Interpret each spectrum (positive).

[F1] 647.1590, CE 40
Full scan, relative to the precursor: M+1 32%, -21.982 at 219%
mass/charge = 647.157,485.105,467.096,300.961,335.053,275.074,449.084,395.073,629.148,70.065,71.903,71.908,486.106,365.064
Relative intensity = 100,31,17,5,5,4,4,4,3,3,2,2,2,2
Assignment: [M+Na]+ of C28H32O16; a weak lead is COc1cc(-c2cc(=O)c3c(O)c(C4OC(CO)C(O)C(O)C4O)c(O)cc3o2)ccc1OC1OC(CO)C(O)C(O)C1O or something close to it. Likely class: Flavonoids. Confidence 0.52. RT = 5.3 min.
Fragment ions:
- 647.157 = C28H32NaO16+ precursor
- 629.148 = C28H30NaO15+
- 485.105 = C22H22NaO11+
- 467.096 = C22H20NaO10+
- 449.084 = C22H18NaO9+
- 395.073 = C19H16NaO8+
- 365.064 = C18H14NaO7+
- 335.053 = C17H12NaO6+
- 275.074 = C9H16NaO8+

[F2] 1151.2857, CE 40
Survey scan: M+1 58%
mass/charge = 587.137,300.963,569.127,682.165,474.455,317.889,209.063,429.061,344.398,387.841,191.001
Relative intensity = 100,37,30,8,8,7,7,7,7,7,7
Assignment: The ion is C52H56NaO28+. Another ion of the same compound would help confirm this. Some main peaks are unassigned, so the spectrum may be mixed. RT = 5.3 min

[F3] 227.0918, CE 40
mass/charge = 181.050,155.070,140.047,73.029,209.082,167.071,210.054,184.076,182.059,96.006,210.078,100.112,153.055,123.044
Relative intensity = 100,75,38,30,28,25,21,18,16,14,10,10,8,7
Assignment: Losses from the precursor: C2H6O to 181.050. Ranked ion formulas (unconfirmed): C11H15O5+, score 0.91. If right, neutral C11H14O5, [M+H]+. Under C11H15O5+: fragment formulas: 209.082 C11H13O4+, 181.050 C9H9O4+, 167.071 C9H11O3+, 155.070 C8H11O3+, 153.055 C8H9O3+, 123.044 C7H7O2+, 73.029 C3H5O2+. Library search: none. The spectrum may be mixed. RT = 5.3 min

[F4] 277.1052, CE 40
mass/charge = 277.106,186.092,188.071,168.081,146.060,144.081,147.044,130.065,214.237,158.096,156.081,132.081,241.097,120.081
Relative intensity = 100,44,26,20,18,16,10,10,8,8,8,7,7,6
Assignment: Small ions: 158.096 C11H12N+, 156.081 C11H10N+, 144.081 C10H10N+, 132.081 C9H10N+, 130.065 C9H8N+, 120.081 C8H10N+. Possible markers: 130.065 (indole methylene). No formula scored well. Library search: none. The spectrum may be mixed. RT = 5.4 min

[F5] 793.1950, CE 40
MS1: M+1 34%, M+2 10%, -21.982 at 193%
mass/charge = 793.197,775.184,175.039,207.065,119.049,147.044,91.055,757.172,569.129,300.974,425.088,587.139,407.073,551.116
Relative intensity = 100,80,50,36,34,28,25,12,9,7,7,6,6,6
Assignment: [M+Na]+ of C37H38O18; a weak lead is COc1cc(C=CC(=O)OC2C(c3c(O)c(C4OCC(O)C(O)C4O)c(O)c4c(=O)cc(-c5ccc(O)cc5)oc34)OC(CO)C(O)C2O)cc(OC)c1O or something close to it. Likely class: Flavonoids. Confidence 0.52. RT = 5.4 min.
Fragment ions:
- 793.197 = C37H38NaO18+ precursor
- 775.184 = C37H36NaO17+
- 551.116 = C26H24NaO12+
- 425.088 = C22H17O9+
- 207.065 = C11H11O4+
- 175.039 = C10H7O3+
- 147.044 = C9H7O2+
- 119.049 = C8H7O+
- 91.055 = C7H7+

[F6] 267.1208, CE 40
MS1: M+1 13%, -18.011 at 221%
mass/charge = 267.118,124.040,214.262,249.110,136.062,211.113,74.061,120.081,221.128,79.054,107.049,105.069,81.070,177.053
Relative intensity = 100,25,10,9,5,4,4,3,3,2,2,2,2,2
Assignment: Losses from the precursor: H2O to 249.110. Small ions: 120.081 C8H10N+, 81.070 C6H9+, 79.054 C6H7+, 74.061 C3H8NO+. No formula scored well. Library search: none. RT = 5.3 min

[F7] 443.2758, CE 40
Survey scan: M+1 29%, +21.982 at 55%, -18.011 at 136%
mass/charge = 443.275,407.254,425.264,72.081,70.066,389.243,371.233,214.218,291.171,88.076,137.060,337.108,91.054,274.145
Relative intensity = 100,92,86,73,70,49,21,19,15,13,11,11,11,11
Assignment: Ranked ion formulas (unconfirmed): C22H39N2O7+, score 0.71. If right, neutral C22H38N2O7, [M+H]+. Under C22H39N2O7+: fragments: 425.264 C22H37N2O6+, 407.254 C22H35N2O5+, 389.243 C22H33N2O4+, 371.233 C22H31N2O3+, 214.218 C13H28NO+, 137.060 C8H9O2+, 91.054 C7H7+, 88.076 C4H10NO+, 72.081 C4H10N+, 70.066 C4H8N+. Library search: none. RT = 5.3 min

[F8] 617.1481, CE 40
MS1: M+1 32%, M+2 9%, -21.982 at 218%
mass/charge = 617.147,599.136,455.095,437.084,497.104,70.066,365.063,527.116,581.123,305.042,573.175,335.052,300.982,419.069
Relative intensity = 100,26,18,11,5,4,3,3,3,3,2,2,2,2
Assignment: Losses from the precursor: C6H10O5 to 455.095, C6H12O6 to 437.084. Small ions: 70.066 C4H8N+. Possible markers: 70.066 (proline immonium). No formula scored well. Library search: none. RT = 5.3 min

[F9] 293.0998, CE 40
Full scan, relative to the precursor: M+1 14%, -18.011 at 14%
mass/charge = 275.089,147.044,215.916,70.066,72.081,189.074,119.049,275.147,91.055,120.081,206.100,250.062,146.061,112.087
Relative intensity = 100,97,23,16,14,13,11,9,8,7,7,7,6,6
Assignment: Losses from the precursor: H2O to 275.089. Ranked ion formulas (unconfirmed): C11H13N6O4+, score 0.76. If right, neutral C11H12N6O4, [M+H]+. Under C11H13N6O4+: main product ions: 275.089 C11H11N6O3+, 120.081 C8H10N+, 112.087 C5H10N3+, 91.055 C7H7+, 70.066 C4H8N+. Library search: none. RT = 5.3 min

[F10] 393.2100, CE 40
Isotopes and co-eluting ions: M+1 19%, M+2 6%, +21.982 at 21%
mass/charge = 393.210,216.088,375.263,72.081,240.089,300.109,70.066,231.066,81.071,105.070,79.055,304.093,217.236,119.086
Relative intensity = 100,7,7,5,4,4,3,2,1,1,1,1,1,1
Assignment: Small ions: 119.086 C9H11+, 105.070 C8H9+, 81.071 C6H9+, 79.055 C6H7+, 72.081 C4H10N+, 70.066 C4H8N+. Possible markers: 70.066 (proline immonium). No formula scored well. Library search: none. RT = 5.3 min

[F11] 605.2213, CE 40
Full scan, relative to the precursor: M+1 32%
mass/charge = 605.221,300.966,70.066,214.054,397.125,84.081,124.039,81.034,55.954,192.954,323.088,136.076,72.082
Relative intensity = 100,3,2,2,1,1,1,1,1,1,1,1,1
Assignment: Small ions: 84.081 C5H10N+, 81.034 C5H5O+, 72.082 C4H10N+, 70.066 C4H8N+. Possible markers: 84.081 (lysine or pipecolate immonium), 70.066 (proline immonium). No formula scored well. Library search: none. RT = 5.3 min

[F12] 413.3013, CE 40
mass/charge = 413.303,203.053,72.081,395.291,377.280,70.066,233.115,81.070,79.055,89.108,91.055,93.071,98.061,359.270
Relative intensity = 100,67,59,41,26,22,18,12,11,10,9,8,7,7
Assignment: Ion C22H41N2O5+, likely [M+H]+ of C22H40N2O5; structure open. This scan alone may not settle the call. Confidence 0.86. The spectrum may be mixed. RT = 5.3 min.
Chance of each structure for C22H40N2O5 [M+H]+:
- CCCCCC(O)C=CC1OC(O)CC(O)C1CC=CCC(=O)NCCCCN (in silico): 0.12
- none of these: 0.88
Fragment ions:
- 413.303 = C22H41N2O5+ precursor
- 395.291 = C22H39N2O4+
- 377.280 = C22H37N2O3+
- 359.270 = C22H35N2O2+
- 98.061 = C5H8NO+
- 93.071 = C7H9+
- 91.055 = C7H7+
- 89.108 = C4H13N2+
- 81.070 = C6H9+
- 79.055 = C6H7+
- 72.081 = C4H10N+
- 70.066 = C4H8N+

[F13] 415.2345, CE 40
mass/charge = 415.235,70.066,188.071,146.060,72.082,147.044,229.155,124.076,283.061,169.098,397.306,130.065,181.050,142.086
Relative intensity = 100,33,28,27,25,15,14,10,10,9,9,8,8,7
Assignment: Small ions: 169.098 C8H13N2O2+, 142.086 C7H12NO2+, 130.065 C9H8N+, 124.076 C7H10NO+, 72.082 C4H10N+, 70.066 C4H8N+. Possible markers: 130.065 (indole methylene), 70.066 (proline immonium). Ranked ion formulas (unconfirmed): C22H31N4O4+, score 0.17. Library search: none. The spectrum may be mixed. RT = 5.4 min

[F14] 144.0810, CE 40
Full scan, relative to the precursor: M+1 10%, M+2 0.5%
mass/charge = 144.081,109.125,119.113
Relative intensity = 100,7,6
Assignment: Ion formula probably C10H10N+. May be an in-source fragment. RT = 5.4 min

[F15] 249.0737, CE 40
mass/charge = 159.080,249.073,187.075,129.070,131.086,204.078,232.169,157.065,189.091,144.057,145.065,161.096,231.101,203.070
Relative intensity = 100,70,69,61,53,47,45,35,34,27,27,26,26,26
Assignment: Tentatively COc1cc(C(=O)CCO)cc(OC)c1O (C11H14O5, [M+Na]+). Another ion of the same compound would help confirm this. Confidence 0.61. The spectrum may be mixed. RT = 5.3 min.
Fragment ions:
- 249.073 = C11H14NaO5+ precursor
- 157.065 = C11H9O+
- 145.065 = C10H9O+
- 144.057 = C10H8O+•
- 131.086 = C10H11+
- 129.070 = C10H9+

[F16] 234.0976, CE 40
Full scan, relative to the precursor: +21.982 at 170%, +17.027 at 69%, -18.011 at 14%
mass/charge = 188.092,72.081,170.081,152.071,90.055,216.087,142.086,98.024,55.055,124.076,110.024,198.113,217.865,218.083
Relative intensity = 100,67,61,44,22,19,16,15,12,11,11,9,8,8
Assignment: Tentatively CC(C)C(NC(=O)C(O)CC(=O)O)C(=O)O (C9H15NO6, [M+H]+). Confidence 0.54. RT = 5.3 min.
Chance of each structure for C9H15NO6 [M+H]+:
- CC(C)C(NC(=O)C(O)CC(=O)O)C(=O)O: 0.54
- CC(C)C(NC(=O)CC(O)C(=O)O)C(=O)O: 0.15
- none of these: 0.31
Fragment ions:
- 216.087 = C9H14NO5+
- 188.092 = C8H14NO4+
- 170.081 = C8H12NO3+
- 152.071 = C8H10NO2+
- 142.086 = C7H12NO2+
- 124.076 = C7H10NO+
- 110.024 = C5H4NO2+
- 98.024 = C4H4NO2+
- 90.055 = C3H8NO2+
- 72.081 = C4H10N+
- 55.055 = C4H7+

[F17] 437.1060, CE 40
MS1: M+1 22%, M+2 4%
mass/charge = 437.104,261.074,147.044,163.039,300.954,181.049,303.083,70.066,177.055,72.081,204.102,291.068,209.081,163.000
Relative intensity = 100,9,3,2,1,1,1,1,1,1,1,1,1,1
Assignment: Losses from the precursor: C6H8O6 to 261.074. Small ions: 72.081 C4H10N+, 70.066 C4H8N+. No formula scored well. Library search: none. RT = 5.3 min

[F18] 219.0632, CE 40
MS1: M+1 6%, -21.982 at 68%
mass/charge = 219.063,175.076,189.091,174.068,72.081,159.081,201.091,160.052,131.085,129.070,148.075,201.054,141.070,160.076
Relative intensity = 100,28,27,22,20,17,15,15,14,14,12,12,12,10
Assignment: The ion is C10H12NaO4+. Another ion of the same compound would help confirm this. RT = 5.4 min

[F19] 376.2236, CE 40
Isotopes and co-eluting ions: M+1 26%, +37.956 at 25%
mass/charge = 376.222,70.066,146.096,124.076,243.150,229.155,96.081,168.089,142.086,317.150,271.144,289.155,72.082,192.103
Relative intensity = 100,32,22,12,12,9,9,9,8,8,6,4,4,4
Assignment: Ion formula probably C20H30N3O4+. Confidence 0.54. RT = 5.4 min.
Fragment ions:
- 376.222 = C20H30N3O4+ precursor
- 317.150 = C17H21N2O4+
- 289.155 = C16H21N2O3+
- 271.144 = C16H19N2O2+
- 243.150 = C15H19N2O+
- 229.155 = C11H21N2O3+
- 192.103 = C11H14NO2+
- 168.089 = C8H12N2O2+•
- 146.096 = C10H12N+
- 142.086 = C7H12NO2+
- 124.076 = C7H10NO+
- 96.081 = C6H10N+
- 72.082 = C4H10N+
- 70.066 = C4H8N+

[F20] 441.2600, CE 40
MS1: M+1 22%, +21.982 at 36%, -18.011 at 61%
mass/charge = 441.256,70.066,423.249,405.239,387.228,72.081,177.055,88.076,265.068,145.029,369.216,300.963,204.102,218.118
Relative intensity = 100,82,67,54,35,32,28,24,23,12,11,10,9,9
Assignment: Losses from the precursor: 2 H2O to 405.239. Ranked ion formulas (unconfirmed): C22H37N2O7+, score 0.90. If right, neutral C22H36N2O7, [M+H]+. Under C22H37N2O7+: fragments: 423.249 C22H35N2O6+, 405.239 C22H33N2O5+, 387.228 C22H31N2O4+, 218.118 C13H16NO2+, 204.102 C12H14NO2+, 177.055 C10H9O3+, 145.029 C9H5O2+, 88.076 C4H10NO+, 72.081 C4H10N+, 70.066 C4H8N+. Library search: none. RT = 5.3 min

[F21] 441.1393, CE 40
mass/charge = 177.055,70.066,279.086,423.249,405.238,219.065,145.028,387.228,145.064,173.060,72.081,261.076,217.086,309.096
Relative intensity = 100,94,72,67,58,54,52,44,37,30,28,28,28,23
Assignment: Losses from the precursor: C6H10O5 to 279.086. Small ions: 72.081 C4H10N+, 70.066 C4H8N+. Possible markers: 70.066 (proline immonium). No formula scored well. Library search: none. The spectrum may be mixed. RT = 5.4 min

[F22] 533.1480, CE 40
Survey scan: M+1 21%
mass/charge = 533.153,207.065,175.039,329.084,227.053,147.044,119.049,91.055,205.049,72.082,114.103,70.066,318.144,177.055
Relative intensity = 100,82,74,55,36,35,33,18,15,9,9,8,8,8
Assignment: Small ions: 91.055 C7H7+, 72.082 C4H10N+, 70.066 C4H8N+. Possible markers: 91.055 (benzyl or tropylium). No formula scored well. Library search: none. RT = 5.3 min

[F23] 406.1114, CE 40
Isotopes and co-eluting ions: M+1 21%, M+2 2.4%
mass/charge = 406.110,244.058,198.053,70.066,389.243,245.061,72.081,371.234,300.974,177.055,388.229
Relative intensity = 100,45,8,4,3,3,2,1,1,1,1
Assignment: Ion C17H21NNaO9+, likely [M+Na]+ of C17H21NO9; structure open. This scan alone may not settle the call. Confidence 0.81. RT = 5.3 min.
Fragment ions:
- 406.110 = C17H21NNaO9+ precursor
- 244.058 = C11H11NNaO4+
- 198.053 = C10H9NNaO2+
- 70.066 = C4H8N+

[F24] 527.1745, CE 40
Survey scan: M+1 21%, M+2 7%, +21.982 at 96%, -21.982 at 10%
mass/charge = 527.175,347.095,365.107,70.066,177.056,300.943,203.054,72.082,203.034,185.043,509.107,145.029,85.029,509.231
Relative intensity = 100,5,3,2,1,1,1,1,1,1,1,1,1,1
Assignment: Small ions: 85.029 C4H5O2+, 72.082 C4H10N+, 70.066 C4H8N+. Possible markers: 70.066 (proline immonium). No formula scored well. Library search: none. RT = 5.3 min

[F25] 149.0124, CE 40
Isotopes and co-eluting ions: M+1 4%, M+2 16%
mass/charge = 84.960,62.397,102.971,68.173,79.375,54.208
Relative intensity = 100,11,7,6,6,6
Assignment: Likely calcium adduct ion: CaC3H9O4+. Confidence 0.96. RT = 5.3 min

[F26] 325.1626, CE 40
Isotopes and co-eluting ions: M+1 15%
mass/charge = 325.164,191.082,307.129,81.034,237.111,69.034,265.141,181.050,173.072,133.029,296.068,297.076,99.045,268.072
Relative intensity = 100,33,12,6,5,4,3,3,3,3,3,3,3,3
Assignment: Ion formula probably C15H26NaO6+. RT = 5.3 min

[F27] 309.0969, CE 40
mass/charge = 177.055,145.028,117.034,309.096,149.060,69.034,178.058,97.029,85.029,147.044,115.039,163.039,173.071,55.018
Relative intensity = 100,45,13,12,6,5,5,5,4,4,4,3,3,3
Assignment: Ion C15H17O7+, likely [M+H]+ of C15H16O7; structure open. Confidence 0.86. The spectrum may be mixed. RT = 5.3 min.
Fragment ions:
- 309.096 = C15H17O7+ precursor
- 177.055 = C10H9O3+
- 149.060 = C9H9O2+
- 145.028 = C9H5O2+
- 117.034 = C8H5O+
- 97.029 = C5H5O2+
- 69.034 = C4H5O+

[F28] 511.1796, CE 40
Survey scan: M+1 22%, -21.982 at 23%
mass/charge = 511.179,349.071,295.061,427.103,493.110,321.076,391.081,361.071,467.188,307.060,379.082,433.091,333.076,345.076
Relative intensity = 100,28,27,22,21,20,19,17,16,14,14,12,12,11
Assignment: No formula scored well. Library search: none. RT = 5.3 min

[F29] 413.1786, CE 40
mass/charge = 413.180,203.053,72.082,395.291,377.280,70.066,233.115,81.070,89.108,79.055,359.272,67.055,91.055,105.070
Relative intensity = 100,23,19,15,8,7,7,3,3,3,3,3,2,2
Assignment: Small ions: 105.070 C8H9+, 91.055 C7H7+, 89.108 C4H13N2+, 81.070 C6H9+, 79.055 C6H7+, 72.082 C4H10N+, 70.066 C4H8N+, 67.055 C5H7+. Possible markers: 70.066 (proline immonium). No formula scored well. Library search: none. The spectrum may be mixed. RT = 5.3 min

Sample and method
Organism or sample type: Triticum aestivum
Instrument: Thermo Q Exactive HF-X Orbitrap
Method: positive polarity, C18
Material: grain
Strain: Zhoumai 22
Extract: 80% methanol
This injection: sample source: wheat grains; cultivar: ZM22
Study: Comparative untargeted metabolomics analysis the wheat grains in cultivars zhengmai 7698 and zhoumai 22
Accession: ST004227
